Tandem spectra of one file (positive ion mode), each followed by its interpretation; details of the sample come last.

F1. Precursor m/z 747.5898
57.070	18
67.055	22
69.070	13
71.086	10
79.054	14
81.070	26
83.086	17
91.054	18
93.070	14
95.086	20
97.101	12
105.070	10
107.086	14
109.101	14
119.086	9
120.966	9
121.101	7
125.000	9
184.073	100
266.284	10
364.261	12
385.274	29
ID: Ranked ion formulas (unconfirmed): C42H84O8P+ 0.76. Top candidate: [M+H]+ of C42H83O8P. Under C42H84O8P+: assigned ions: 385.274 C25H37O3+, 125.000 C2H6O4P+, 121.101 C9H13+, 119.086 C9H11+, 109.101 C8H13+, 107.086 C8H11+, 105.070 C8H9+, 97.101 C7H13+, 95.086 C7H11+, 93.070 C7H9+, 91.054 C7H7+, 83.086 C6H11+, 81.070 C6H9+, 79.054 C6H7+, 71.086 C5H11+, 69.070 C5H9+, 67.055 C5H7+, 57.070 C4H9+. Retention time: 6.8 min.

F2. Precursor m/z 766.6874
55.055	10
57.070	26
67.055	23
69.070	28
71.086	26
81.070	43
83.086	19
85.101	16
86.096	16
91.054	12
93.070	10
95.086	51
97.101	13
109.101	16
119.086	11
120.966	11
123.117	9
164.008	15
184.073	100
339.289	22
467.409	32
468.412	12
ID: By mass alone: 123.117 C9H15+, 119.086 C9H11+, 109.101 C8H13+, 97.101 C7H13+, 95.086 C7H11+, 93.070 C7H9+, 91.054 C7H7+, 86.096 C5H12N+, 85.101 C6H13+, 83.086 C6H11+, 81.070 C6H9+, 71.086 C5H11+, 69.070 C5H9+, 67.055 C5H7+, 57.070 C4H9+. Retention time: 6.9 min.

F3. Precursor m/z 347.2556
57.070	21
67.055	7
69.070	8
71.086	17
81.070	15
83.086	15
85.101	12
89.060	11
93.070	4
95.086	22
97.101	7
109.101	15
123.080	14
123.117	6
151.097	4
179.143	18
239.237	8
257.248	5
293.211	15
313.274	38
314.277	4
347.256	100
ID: Composition C20H36NaO3+; not identified further. Another ion of the same compound would help confirm this. Retention time: 6.6 min.
Peak assignments: m/z 347.256 C20H36NaO3+ (precursor); m/z 257.248 C16H33O2+; m/z 239.237 C16H31O+; m/z 179.143 C12H19O+; m/z 123.117 C9H15+; m/z 123.080 C8H11O+; m/z 109.101 C8H13+; m/z 97.101 C7H13+; m/z 95.086 C7H11+; m/z 93.070 C7H9+; m/z 85.101 C6H13+; m/z 83.086 C6H11+; m/z 81.070 C6H9+; m/z 71.086 C5H11+; m/z 69.070 C5H9+; m/z 67.055 C5H7+; m/z 57.070 C4H9+

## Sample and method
Organism or sample type: Homo sapiens
Mass spectrometer: Q Exactive
Sample: material: human milk
